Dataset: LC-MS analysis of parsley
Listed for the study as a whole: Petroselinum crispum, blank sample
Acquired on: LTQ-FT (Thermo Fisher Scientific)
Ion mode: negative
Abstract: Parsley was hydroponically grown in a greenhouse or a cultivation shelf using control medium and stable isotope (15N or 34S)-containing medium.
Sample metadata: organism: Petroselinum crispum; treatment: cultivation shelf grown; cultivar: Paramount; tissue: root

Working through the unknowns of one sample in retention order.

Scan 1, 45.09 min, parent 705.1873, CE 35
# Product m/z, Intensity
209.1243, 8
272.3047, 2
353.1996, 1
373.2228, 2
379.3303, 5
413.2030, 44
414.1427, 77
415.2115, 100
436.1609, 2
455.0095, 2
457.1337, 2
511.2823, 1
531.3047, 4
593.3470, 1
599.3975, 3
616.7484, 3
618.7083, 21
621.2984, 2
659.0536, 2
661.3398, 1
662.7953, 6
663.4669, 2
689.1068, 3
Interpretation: Ion formula probably C29H37O20-. Another ion of the same compound would help confirm this.

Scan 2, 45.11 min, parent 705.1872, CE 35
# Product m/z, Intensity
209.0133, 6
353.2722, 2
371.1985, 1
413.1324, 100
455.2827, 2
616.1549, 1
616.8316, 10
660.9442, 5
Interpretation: Ion formula probably C29H37O20-. Another ion of the same compound would help confirm this.

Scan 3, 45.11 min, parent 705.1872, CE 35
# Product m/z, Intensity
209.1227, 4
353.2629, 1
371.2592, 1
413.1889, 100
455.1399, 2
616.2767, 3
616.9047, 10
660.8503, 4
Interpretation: Ion formula probably C29H37O20-. Another ion of the same compound would help confirm this.

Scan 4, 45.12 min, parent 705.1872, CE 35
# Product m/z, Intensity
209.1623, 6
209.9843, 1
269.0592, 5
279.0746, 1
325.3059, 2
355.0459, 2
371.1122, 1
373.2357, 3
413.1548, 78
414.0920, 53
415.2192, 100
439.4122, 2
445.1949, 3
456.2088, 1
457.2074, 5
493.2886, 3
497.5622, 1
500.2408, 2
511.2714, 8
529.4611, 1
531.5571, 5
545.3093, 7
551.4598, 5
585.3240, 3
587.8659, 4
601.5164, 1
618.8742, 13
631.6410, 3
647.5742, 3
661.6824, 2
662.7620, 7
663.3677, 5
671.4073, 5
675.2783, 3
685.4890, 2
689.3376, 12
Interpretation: Ion formula probably C29H37O20-. Another ion of the same compound would help confirm this.

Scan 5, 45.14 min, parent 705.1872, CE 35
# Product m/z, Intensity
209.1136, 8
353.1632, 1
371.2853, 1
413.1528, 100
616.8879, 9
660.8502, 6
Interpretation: Ion formula probably C29H37O20-. Another ion of the same compound would help confirm this.

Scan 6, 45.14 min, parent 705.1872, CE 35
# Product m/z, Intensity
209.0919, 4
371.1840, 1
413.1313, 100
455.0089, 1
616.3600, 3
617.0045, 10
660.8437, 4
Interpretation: Ion formula probably C29H37O20-. Another ion of the same compound would help confirm this. (p = 0.68).
Peak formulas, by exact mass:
- m/z 413.1313 C15H25O13-

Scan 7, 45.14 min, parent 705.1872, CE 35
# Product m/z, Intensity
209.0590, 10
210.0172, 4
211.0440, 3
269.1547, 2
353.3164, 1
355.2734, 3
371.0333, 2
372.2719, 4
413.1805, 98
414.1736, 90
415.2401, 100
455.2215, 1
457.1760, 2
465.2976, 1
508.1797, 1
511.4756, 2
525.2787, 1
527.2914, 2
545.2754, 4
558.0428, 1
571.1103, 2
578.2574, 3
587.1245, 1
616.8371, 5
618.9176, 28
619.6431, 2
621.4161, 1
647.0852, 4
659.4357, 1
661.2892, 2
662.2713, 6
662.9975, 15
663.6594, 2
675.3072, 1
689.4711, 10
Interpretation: Ion formula probably C29H37O20-. Another ion of the same compound would help confirm this. (p = 0.67).
Peak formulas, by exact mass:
- m/z 413.1805 C20H29O9-

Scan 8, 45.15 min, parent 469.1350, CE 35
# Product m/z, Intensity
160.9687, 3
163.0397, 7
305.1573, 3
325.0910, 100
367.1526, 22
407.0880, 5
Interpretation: Probably not a sample metabolite as such: nickel adduct ion, NiC16H31N2O10-. (p = 0.51)

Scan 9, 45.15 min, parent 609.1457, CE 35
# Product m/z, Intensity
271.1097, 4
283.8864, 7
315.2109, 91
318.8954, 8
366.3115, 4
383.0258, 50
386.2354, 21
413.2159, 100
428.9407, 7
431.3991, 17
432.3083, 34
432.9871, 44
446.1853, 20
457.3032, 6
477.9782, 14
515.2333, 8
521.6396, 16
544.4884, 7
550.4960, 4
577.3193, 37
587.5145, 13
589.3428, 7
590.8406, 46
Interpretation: The ion is C27H29O16-. A better scan would help confirm this. Much of the strong signal is not assigned to this ion.

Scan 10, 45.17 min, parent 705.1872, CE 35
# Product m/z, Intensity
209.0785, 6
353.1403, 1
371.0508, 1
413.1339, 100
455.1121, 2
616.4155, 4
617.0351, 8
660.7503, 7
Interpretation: Ion formula probably C29H37O20-. Another ion of the same compound would help confirm this.

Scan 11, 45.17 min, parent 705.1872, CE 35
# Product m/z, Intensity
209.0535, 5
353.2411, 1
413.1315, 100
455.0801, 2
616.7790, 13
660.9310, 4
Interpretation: Ion formula probably C29H37O20-. Another ion of the same compound would help confirm this. (p = 0.67).
Peak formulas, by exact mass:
- m/z 413.1315 C15H25O13-

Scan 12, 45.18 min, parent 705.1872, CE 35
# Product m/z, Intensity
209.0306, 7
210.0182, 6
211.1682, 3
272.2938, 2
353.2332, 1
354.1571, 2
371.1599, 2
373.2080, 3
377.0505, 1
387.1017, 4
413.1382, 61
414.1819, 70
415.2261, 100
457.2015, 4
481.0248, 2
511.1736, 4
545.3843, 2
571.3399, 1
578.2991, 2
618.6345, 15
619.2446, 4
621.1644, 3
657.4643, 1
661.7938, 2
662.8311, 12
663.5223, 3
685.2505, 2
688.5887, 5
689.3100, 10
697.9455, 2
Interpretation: Ion formula probably C29H37O20-. Another ion of the same compound would help confirm this. (p = 0.66).
Peak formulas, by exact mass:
- m/z 209.0306 C6H9O8-
- m/z 413.1382 C26H21O5-

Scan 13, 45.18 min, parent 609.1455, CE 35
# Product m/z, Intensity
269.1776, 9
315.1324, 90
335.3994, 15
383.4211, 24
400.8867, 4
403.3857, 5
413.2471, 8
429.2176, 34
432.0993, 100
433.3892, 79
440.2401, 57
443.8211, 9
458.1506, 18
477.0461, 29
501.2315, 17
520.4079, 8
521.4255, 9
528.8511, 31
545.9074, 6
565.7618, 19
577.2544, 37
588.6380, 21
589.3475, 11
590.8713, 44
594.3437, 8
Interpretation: Ion formula probably C27H29O16-. A better scan would help confirm this. Much of the strong signal is not assigned to this ion.

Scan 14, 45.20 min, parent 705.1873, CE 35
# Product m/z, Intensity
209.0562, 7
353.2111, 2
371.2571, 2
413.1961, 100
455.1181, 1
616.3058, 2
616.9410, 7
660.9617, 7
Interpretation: Ion formula probably C29H37O20-. Another ion of the same compound would help confirm this. (p = 0.65).
Peak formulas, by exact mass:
- m/z 413.1961 C24H29O6-

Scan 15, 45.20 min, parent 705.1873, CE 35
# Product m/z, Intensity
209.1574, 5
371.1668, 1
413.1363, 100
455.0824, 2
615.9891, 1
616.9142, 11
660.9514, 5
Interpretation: Ion formula probably C29H37O20-. Another ion of the same compound would help confirm this.

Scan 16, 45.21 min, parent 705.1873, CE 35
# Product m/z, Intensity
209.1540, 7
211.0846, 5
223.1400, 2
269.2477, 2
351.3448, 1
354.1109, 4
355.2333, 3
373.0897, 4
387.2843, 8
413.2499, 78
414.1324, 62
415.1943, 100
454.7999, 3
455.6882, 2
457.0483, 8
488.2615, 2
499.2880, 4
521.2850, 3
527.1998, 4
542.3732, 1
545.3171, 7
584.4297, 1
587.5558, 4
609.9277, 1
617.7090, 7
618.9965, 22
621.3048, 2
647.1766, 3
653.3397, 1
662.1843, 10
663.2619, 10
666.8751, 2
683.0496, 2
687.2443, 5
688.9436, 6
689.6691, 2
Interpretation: Ion formula probably C29H37O20-. Another ion of the same compound would help confirm this.
